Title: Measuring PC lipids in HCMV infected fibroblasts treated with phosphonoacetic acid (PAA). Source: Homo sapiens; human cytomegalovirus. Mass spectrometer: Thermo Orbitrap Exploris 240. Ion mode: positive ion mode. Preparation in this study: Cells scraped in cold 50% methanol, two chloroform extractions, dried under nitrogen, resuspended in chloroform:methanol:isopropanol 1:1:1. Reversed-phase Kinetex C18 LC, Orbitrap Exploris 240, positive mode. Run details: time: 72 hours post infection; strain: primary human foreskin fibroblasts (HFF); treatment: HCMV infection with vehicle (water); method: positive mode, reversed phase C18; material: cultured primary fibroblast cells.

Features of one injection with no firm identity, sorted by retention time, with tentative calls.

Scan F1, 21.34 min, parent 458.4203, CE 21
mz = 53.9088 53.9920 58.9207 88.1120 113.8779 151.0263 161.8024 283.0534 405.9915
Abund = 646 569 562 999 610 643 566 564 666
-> Tentative composition C27H56NO4+. This scan alone may not settle the call. Some main peaks are unassigned, so the spectrum may be mixed.

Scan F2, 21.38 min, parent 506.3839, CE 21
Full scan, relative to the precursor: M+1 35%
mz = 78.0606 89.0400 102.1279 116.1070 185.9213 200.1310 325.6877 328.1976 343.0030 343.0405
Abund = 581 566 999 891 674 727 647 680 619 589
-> C30H52NO5+; most likely C30H51NO5 as [M+H]+. No structure assigned. Some main peaks are unassigned, so the spectrum may be mixed.

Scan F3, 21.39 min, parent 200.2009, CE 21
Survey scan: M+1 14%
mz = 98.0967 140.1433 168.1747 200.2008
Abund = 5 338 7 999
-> C12H26NO+; most likely C12H25NO as [M+H]+. No structure assigned.
Assigned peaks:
m/z 140.1433 C9H18N+ loss of C3H8O
m/z 200.2008 C12H26NO+ (precursor)

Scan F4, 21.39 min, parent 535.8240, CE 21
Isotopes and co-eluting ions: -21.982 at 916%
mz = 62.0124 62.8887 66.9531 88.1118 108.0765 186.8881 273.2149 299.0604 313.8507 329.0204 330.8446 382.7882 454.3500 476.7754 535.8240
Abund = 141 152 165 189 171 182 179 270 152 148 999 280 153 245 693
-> Reads as inorganic or metal-containing ion. This scan alone may not settle the call.

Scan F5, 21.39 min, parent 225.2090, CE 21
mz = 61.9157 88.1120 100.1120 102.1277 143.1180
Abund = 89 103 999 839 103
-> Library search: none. No confident formula. The spectrum may be mixed.

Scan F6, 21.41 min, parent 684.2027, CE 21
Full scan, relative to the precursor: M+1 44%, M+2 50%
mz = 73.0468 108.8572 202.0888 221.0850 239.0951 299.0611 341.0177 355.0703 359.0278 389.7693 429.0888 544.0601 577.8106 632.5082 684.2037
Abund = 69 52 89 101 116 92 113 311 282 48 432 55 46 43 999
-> Reads as siloxane background ion.

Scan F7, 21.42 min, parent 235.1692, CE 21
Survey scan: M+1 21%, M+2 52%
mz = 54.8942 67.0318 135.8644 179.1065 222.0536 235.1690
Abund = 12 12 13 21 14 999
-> Tentative composition C15H23O2+.

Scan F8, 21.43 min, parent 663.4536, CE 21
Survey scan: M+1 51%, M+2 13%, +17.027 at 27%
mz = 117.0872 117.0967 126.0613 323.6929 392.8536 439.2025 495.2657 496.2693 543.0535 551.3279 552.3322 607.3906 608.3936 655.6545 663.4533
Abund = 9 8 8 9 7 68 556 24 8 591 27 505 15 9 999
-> [M+H]+ of C42H63O4P, probably Tris(2,4-di-tert-butylphenyl)phosphate, CC(C)(C)c1ccc(OP(=O)(Oc2ccc(C(C)(C)C)cc2C(C)(C)C)Oc2ccc(C(C)(C)C)cc2C(C)(C)C)c(C(C)(C)C)c1.
Assigned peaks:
m/z 439.2025 C26H32O4P+
m/z 495.2657 C30H40O4P+
m/z 551.3279 C34H48O4P+
m/z 607.3906 C38H56O4P+ loss of C4H8
m/z 663.4533 C42H64O4P+ (precursor)
Chance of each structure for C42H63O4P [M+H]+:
0.81 Tris(2,4-di-tert-butylphenyl)phosphate, CC(C)(C)c1ccc(OP(=O)(Oc2ccc(C(C)(C)C)cc2C(C)(C)C)Oc2ccc(C(C)(C)C)cc2C(C)(C)C)c(C(C)(C)C)c1
0.19 other

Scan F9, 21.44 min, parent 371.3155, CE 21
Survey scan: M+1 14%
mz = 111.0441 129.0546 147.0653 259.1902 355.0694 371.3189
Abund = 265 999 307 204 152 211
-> [M+H]+ of C22H42O4, probably Di(2-ethylhexyl) adipate, CCCCC(CC)COC(=O)CCCCC(=O)OCC(CC)CCCC.
Assigned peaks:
m/z 111.0441 C6H7O2+
m/z 129.0546 C6H9O3+
m/z 147.0653 C6H11O4+
m/z 259.1902 C14H27O4+ (*OC(=O)CCCCC(=O)OCC(CC)CCCC)
m/z 371.3189 C22H43O4+ (precursor)
Chance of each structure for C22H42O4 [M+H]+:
0.90 Di(2-ethylhexyl) adipate, CCCCC(CC)COC(=O)CCCCC(=O)OCC(CC)CCCC
0.03 Dioctyl adipate, CCCCCCCCOC(=O)CCCCC(=O)OCCCCCCCC
0.07 other

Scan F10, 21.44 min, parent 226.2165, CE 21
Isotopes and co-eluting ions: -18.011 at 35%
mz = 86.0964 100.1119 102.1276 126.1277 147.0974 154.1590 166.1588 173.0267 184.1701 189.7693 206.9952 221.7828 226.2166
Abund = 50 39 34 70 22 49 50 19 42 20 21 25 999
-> Tentative composition C14H28NO+.
Assigned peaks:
m/z 86.0964 C5H12N+
m/z 100.1119 C6H14N+
m/z 102.1276 C6H16N+
m/z 126.1277 C8H16N+
m/z 154.1590 C10H20N+ loss of C4H8O
m/z 166.1588 C11H20N+ loss of C3H8O
m/z 184.1701 C11H22NO+ loss of C3H6
m/z 226.2166 C14H28NO+ (precursor)

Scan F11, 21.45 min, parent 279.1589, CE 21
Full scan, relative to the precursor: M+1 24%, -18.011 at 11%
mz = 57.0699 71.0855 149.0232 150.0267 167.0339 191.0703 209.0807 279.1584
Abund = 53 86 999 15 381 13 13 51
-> [M+H]+ of C16H22O4; best candidate, uncertain: MEHP, CCCCC(CC)COC(=O)c1ccccc1C(=O)O.
Assigned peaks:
m/z 57.0699 C4H9+
m/z 71.0855 C5H11+
m/z 149.0232 C8H5O3+
m/z 167.0339 C8H7O4+
m/z 279.1584 C16H23O4+ (precursor)
Chance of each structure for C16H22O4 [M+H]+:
0.67 MEHP, CCCCC(CC)COC(=O)c1ccccc1C(=O)O
0.04 Octyl hydrogen phthalate, CCCCCCCCOC(=O)c1ccccc1C(=O)O
0.29 other

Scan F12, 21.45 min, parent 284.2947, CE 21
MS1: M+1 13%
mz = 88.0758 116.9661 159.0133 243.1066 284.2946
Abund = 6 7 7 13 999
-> Tentative composition C18H38NO+. May be an in-source fragment.

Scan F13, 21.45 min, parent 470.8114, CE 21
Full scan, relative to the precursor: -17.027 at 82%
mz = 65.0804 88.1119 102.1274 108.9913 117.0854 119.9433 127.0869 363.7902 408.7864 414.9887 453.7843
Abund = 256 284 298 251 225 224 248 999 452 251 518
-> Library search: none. No confident formula. Neutral losses: NH3 to 453.7843.

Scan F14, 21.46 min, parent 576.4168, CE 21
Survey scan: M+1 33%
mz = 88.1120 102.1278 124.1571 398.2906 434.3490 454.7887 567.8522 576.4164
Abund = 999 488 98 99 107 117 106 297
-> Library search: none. No confident formula.

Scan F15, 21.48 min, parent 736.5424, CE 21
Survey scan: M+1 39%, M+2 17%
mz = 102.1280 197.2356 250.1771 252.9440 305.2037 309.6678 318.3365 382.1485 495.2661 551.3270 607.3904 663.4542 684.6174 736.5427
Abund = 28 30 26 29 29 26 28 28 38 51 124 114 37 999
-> Tentative composition C51H71NNaO+. This scan alone may not settle the call.
Assigned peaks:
m/z 102.1280 C6H16N+
m/z 495.2661 C35H36NaO+
m/z 551.3270 C39H44NaO+
m/z 607.3904 C43H52NaO+
m/z 663.4542 C47H60NaO+ loss of C4H11N
m/z 736.5427 C51H71NNaO+ (precursor)

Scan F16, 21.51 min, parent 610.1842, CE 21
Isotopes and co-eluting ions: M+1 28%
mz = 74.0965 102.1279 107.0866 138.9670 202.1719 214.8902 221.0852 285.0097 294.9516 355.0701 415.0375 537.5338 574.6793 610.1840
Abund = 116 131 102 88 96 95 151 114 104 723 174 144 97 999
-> Reads as siloxane background ion. This scan alone may not settle the call.

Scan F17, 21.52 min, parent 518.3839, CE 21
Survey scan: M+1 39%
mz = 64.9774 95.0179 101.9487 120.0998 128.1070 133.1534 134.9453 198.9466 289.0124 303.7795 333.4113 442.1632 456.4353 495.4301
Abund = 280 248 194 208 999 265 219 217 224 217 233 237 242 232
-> Tentative composition C31H52NO5+. Some main peaks are unassigned, so the spectrum may be mixed.

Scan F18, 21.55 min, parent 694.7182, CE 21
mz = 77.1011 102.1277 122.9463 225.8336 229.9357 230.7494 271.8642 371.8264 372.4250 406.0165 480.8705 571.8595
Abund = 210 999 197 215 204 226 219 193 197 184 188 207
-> Reads as inorganic or metal-containing ion.

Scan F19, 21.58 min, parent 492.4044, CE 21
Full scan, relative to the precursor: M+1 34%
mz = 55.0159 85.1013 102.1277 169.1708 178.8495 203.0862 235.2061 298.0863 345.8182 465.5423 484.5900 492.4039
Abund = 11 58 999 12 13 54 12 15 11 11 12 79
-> Tentative composition C30H54NO4+.
Assigned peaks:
m/z 85.1013 C6H13+
m/z 102.1277 C6H16N+
m/z 492.4039 C30H54NO4+ (precursor)

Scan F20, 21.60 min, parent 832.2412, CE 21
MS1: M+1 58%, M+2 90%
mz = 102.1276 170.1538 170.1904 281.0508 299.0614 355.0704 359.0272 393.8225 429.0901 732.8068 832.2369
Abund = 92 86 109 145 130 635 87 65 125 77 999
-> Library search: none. No confident formula.

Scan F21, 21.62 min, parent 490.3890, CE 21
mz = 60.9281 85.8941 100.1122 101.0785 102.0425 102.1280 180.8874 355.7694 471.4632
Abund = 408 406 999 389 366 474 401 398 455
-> C30H52NO4+; most likely C30H51NO4 as [M+H]+. No structure assigned. Some main peaks are unassigned, so the spectrum may be mixed.

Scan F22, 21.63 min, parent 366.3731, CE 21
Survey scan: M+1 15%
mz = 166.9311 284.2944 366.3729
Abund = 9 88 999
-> The ion is C24H48NO+. This scan alone may not settle the call.
Assigned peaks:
m/z 284.2944 C18H38NO+ loss of C6H10
m/z 366.3729 C24H48NO+ (precursor)
Chance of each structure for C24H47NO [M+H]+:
0.07 N-cyclohexyloctadecanamide, CCCCCCCCCCCCCCCCCC(=O)NC1CCCCC1
0.03 N-(3-ethylcyclobutyl)octadecanamide, CCCCCCCCCCCCCCCCCC(=O)NC1CC(CC)C1
0.90 other

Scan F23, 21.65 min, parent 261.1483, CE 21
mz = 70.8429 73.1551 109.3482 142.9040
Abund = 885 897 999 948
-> Tentative composition C16H21O3+. This scan alone may not settle the call. Some main peaks are unassigned, so the spectrum may be mixed.

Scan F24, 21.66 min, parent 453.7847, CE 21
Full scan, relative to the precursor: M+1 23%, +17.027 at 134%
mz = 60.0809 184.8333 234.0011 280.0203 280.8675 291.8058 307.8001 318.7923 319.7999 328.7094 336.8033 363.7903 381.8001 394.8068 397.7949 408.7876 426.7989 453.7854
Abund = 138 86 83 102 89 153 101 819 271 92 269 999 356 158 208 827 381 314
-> Reads as inorganic or metal-containing ion.

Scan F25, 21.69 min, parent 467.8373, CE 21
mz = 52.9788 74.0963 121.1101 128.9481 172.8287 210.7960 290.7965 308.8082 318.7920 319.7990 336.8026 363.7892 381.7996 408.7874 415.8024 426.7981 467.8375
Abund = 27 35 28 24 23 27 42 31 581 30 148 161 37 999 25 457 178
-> Reads as inorganic or metal-containing ion.
